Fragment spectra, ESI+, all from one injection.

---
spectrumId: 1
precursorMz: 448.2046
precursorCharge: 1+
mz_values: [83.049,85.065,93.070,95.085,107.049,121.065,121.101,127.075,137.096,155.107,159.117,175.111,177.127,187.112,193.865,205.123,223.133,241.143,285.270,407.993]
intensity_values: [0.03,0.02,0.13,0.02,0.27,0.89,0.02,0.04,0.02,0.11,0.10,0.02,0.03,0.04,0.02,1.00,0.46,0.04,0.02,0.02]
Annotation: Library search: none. Tentative formulas, best first: C28H31ClNO2+ 0.10. Low-mass fragments fit 159.117 C12H15+, 155.107 C9H15O2+, 121.065 C8H9O+, 107.049 C7H7O+, 93.070 C7H9+. Observed at 1.5 min.

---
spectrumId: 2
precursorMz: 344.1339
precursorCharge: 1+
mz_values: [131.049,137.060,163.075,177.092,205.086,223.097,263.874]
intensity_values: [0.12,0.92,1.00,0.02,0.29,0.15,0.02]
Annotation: Likely formula C15H18O8 ([M+NH4]+, ion C15H22NO8+). Observed at 2.7 min.
Annotated peaks: 131.049: C9H7O+; 137.060: C8H9O2+; 163.075: C10H11O2+; 205.086: C12H13O3+; 223.097: C12H15O4+

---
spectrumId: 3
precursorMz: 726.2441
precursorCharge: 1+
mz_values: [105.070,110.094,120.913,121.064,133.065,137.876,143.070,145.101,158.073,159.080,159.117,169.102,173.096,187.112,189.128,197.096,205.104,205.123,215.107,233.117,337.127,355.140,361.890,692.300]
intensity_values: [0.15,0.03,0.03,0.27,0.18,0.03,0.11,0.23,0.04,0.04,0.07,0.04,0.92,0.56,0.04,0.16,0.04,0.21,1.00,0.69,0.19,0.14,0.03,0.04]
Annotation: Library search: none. Tentative formulas, best first: C29H44NO20+ 0.52. Top candidate: [M+NH4]+ of C29H40O20. Under C29H44NO20+: fragment formulas: 355.140 C17H23O8+, 337.127 C17H21O7+, 233.117 C14H17O3+, 215.107 C14H15O2+, 205.123 C13H17O2+, 197.096 C14H13O+, 187.112 C13H15O+, 173.096 C12H13O+, 159.117 C12H15+, 145.101 C11H13+, 143.070 C7H11O3+, 133.065 C9H9O+, 121.064 C8H9O+, 105.070 C8H9+. Observed at 2.9 min.

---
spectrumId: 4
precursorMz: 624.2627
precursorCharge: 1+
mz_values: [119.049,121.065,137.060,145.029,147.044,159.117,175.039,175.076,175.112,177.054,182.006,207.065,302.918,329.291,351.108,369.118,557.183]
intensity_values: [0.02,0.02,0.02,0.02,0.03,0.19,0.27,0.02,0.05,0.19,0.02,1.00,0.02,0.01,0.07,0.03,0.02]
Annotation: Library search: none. Tentative formulas, best first: C34H42NO8S+ 0.46. Low-mass fragments fit 159.117 C12H15+. Observed at 3.0 min.

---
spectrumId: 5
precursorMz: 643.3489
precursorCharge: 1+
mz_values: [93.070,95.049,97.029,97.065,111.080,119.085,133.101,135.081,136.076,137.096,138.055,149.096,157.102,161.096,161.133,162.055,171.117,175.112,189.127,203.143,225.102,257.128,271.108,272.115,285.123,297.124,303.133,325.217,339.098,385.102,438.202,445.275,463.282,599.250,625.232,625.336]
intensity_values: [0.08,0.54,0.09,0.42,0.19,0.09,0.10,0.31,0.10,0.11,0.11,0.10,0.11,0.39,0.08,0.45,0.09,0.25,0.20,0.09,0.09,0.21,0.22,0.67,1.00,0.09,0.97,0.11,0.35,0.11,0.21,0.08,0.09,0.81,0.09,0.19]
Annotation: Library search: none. Formula: undetermined. Low-mass fragments fit 171.117 C13H15+, 161.133 C12H17+, 157.102 C12H13+, 149.096 C10H13O+, 138.055 C7H8NO2+, 137.096 C9H13O+, 136.076 C8H10NO+, 135.081 C9H11O+, 133.101 C10H13+, 119.085 C9H11+, 111.080 C7H11O+, 97.065 C6H9O+, 97.029 C5H5O2+, 95.049 C6H7O+, 93.070 C7H9+. Observed at 3.5 min.

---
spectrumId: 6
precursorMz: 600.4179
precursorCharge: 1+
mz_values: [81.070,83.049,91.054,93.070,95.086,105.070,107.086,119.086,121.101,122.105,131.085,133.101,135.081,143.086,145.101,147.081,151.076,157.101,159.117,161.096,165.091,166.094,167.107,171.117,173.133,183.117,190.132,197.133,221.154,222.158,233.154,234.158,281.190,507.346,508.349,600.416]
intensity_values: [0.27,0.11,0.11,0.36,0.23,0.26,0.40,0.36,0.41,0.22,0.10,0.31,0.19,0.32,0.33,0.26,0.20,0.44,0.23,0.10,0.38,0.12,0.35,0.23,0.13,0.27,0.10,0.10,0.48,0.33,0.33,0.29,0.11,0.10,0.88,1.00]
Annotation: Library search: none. Formula: undetermined. Low-mass fragments fit 173.133 C13H17+, 171.117 C13H15+, 159.117 C12H15+, 157.101 C12H13+, 151.076 C9H11O2+, 145.101 C11H13+, 143.086 C11H11+, 135.081 C9H11O+, 133.101 C10H13+, 131.085 C10H11+, 121.101 C9H13+, 119.086 C9H11+, 107.086 C8H11+, 105.070 C8H9+, 95.086 C7H11+, 93.070 C7H9+, 91.054 C7H7+, 83.049 C5H7O+, 81.070 C6H9+. Observed at 5.1 min.

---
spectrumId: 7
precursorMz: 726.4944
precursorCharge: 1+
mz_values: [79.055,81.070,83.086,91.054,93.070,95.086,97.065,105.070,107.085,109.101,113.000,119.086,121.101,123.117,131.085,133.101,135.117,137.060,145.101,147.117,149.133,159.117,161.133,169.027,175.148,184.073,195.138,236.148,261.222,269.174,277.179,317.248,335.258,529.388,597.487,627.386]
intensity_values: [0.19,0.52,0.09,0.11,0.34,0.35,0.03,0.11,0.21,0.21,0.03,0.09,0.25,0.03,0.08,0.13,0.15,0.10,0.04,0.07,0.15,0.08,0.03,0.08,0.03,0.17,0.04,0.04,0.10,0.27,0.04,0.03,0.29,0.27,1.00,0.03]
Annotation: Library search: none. Tentative formulas, best first: C43H68NO8+ 0.63. Under C43H68NO8+: fragment formulas: 597.487 C39H65O4+, 529.388 C33H53O5+, 335.258 C21H35O3+, 277.179 C17H25O3+, 269.174 C15H25O4+, 261.222 C18H29O+, 159.117 C12H15+, 149.133 C11H17+, 147.117 C11H15+, 145.101 C11H13+, 137.060 C8H9O2+, 135.117 C10H15+, 133.101 C10H13+, 131.085 C10H11+, 121.101 C9H13+, 119.086 C9H11+, 109.101 C8H13+, 107.085 C8H11+, 105.070 C8H9+, 95.086 C7H11+, 93.070 C7H9+, 91.054 C7H7+, 83.086 C6H11+, 81.070 C6H9+, 79.055 C6H7+. Observed at 5.6 min.

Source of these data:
Species: Cucumis melo
MS platform: Q Exactive
Study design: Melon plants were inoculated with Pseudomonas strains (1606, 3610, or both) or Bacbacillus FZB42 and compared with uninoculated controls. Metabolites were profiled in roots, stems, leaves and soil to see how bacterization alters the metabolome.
Material: leaf 2
Treatment: Bacillus FZB42
Dataset: bacterized plants
Tags: Bacterized plants
Accession: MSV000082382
